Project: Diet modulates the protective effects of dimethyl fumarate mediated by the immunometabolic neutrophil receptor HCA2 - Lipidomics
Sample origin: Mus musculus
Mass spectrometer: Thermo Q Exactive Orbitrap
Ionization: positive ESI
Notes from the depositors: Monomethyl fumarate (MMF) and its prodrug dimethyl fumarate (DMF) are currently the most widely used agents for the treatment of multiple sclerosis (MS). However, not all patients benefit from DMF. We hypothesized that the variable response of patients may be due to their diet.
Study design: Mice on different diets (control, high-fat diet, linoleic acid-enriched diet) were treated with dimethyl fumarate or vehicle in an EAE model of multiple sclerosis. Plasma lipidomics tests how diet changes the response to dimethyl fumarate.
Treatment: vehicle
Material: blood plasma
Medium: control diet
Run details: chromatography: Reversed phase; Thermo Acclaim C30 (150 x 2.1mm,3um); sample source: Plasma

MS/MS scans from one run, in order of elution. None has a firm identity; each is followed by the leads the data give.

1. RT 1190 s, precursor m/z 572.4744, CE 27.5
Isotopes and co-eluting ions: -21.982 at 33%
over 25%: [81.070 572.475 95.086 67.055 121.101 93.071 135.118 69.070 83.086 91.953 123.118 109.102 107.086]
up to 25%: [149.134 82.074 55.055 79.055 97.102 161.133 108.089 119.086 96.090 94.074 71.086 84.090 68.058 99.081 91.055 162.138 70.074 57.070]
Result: Fragments with one fitting formula: 161.133 C12H17+, 149.134 C11H17+, 135.118 C10H15+, 123.118 C9H15+, 121.101 C9H13+, 119.086 C9H11+, 109.102 C8H13+, 107.086 C8H11+, 97.102 C7H13+, 95.086 C7H11+, 93.071 C7H9+, 91.055 C7H7+, 83.086 C6H11+, 81.070 C6H9+, 79.055 C6H7+, 71.086 C5H11+, 69.070 C5H9+, 67.055 C5H7+, 57.070 C4H9+, 55.055 C4H7+. No formula scored well. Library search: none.

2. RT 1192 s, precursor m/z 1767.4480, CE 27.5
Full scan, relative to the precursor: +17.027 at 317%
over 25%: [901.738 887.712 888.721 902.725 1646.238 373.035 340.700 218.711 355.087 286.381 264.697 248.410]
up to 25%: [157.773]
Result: Ion formula probably C114H192NO12+. This ion alone may not settle the call. Some main peaks are unassigned, so the spectrum may be mixed.

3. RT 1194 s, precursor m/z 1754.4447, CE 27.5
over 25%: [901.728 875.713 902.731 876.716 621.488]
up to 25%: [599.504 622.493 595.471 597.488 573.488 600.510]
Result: Ion formula probably C114H193O12+. This ion alone may not settle the call. Some main peaks are unassigned, so the spectrum may be mixed.

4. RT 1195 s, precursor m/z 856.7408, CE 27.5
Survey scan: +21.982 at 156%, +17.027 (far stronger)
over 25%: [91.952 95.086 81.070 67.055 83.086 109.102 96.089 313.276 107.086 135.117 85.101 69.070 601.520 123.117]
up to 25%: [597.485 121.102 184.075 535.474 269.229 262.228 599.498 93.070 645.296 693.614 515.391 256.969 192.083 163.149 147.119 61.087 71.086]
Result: Ion formula probably C54H98NO6+.
Fragment ions: 67.055: C5H7+; 69.070: C5H9+; 71.086: C5H11+; 81.070: C6H9+; 83.086: C6H11+; 85.101: C6H13+; 93.070: C7H9+; 95.086: C7H11+; 107.086: C8H11+; 109.102: C8H13+; 121.102: C9H13+; 123.117: C9H15+; 135.117: C10H15+; 163.149: C12H19+; 184.075: C12H10NO+; 192.083: C14H10N+; 269.229: C20H29+; 313.276: C19H37O3+; 535.474: C34H63O4+; 601.520: C39H69O4+

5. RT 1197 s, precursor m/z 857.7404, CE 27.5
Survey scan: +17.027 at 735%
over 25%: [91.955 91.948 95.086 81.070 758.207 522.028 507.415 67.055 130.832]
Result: Ion formula probably C54H98NO6+. The selected precursor is its M+1 isotope peak.

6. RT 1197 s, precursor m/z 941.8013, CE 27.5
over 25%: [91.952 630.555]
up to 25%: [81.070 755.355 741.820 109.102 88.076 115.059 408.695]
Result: Fragments with one fitting formula: 109.102 C8H13+, 88.076 C4H10NO+, 81.070 C6H9+. No formula scored well. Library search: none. The spectrum may be mixed.

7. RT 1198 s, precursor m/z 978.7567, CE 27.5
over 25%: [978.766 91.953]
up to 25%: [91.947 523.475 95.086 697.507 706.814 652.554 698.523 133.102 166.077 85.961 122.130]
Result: Ion formula probably C63H102NaO6+. The selected precursor is its M+1 isotope peak.

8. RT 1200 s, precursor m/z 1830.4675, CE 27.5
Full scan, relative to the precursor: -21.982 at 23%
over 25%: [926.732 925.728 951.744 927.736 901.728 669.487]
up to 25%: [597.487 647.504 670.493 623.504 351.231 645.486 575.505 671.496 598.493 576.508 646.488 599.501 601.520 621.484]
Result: Ion formula probably C120H197O12+. This ion alone may not settle the call. Some main peaks are unassigned, so the spectrum may be mixed.

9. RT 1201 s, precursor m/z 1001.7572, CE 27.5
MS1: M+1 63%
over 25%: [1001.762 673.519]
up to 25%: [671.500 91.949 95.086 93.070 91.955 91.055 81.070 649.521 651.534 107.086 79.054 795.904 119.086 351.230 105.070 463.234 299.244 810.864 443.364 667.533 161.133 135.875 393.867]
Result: Ion formula probably C65H102NaO6+.
Fragment ions: 79.054: C6H7+; 81.070: C6H9+; 91.055: C7H7+; 93.070: C7H9+; 95.086: C7H11+; 105.070: C8H9+; 107.086: C8H11+; 119.086: C9H11+; 161.133: C12H17+; 1001.762: C65H102NaO6+ (precursor)

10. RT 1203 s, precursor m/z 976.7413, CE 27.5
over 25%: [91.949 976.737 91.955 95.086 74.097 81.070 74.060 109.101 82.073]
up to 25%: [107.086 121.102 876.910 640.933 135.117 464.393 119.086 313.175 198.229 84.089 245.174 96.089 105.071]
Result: Fragments with one fitting formula: 135.117 C10H15+, 121.102 C9H13+, 119.086 C9H11+, 109.101 C8H13+, 107.086 C8H11+, 105.071 C8H9+, 95.086 C7H11+, 81.070 C6H9+, 74.097 C4H12N+, 74.060 C3H8NO+. No formula scored well. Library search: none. The spectrum may be mixed.

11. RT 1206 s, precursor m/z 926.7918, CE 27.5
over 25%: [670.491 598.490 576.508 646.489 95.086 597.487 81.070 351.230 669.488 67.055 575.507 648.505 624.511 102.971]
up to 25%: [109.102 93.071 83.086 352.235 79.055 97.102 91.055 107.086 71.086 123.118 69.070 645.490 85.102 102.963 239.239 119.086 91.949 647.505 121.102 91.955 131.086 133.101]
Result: Ion formula probably C59H106NO6+. The selected precursor is its M+2 isotope peak. The spectrum may be mixed.

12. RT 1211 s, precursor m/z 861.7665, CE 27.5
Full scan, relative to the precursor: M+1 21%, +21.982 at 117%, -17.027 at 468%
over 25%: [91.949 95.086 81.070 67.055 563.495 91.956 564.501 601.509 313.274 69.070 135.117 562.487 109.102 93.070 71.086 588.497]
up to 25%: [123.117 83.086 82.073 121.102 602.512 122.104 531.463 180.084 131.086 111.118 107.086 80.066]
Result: Ion formula probably C53H101N2O6+. This ion alone may not settle the call.
Fragment ions: 67.055: C5H7+; 69.070: C5H9+; 71.086: C5H11+; 81.070: C6H9+; 83.086: C6H11+; 93.070: C7H9+; 95.086: C7H11+; 107.086: C8H11+; 109.102: C8H13+; 111.118: C8H15+; 121.102: C9H13+; 123.117: C9H15+; 131.086: C10H11+; 135.117: C10H15+; 313.274: C19H37O3+; 531.463: C31H63O6+; 562.487: C35H64NO4+; 564.501: C35H66NO4+; 588.497: C37H66NO4+; 602.512: C38H68NO4+

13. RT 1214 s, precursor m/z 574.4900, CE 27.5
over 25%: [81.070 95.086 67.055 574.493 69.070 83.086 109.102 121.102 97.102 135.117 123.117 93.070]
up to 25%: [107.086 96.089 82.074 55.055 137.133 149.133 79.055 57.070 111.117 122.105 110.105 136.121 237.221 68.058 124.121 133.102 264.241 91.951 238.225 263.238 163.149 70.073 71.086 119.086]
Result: Fragments with one fitting formula: 163.149 C12H19+, 149.133 C11H17+, 137.133 C10H17+, 135.117 C10H15+, 133.102 C10H13+, 123.117 C9H15+, 121.102 C9H13+, 119.086 C9H11+, 111.117 C8H15+, 109.102 C8H13+, 107.086 C8H11+, 97.102 C7H13+, 95.086 C7H11+, 93.070 C7H9+, 83.086 C6H11+, 81.070 C6H9+, 79.055 C6H7+, 71.086 C5H11+, 69.070 C5H9+, 67.055 C5H7+, 57.070 C4H9+, 55.055 C4H7+. No formula scored well. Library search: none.

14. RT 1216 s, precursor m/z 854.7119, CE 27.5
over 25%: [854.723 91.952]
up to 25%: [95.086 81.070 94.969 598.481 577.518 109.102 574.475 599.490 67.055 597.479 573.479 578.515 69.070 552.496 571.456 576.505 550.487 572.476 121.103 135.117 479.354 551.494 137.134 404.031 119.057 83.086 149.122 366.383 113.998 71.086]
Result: Fragments with one fitting formula: 137.134 C10H17+, 135.117 C10H15+, 121.103 C9H13+, 109.102 C8H13+, 95.086 C7H11+, 83.086 C6H11+, 81.070 C6H9+, 71.086 C5H11+, 69.070 C5H9+, 67.055 C5H7+. No formula scored well. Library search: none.

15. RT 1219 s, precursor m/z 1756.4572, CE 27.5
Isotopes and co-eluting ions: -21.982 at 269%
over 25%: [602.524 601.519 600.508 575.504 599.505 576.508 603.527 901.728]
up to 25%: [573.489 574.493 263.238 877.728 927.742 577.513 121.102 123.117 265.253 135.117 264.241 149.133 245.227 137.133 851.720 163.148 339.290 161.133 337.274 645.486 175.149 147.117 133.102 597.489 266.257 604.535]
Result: Ion formula probably C112H196NaO12+. This ion alone may not settle the call. Some main peaks are unassigned, so the spectrum may be mixed.
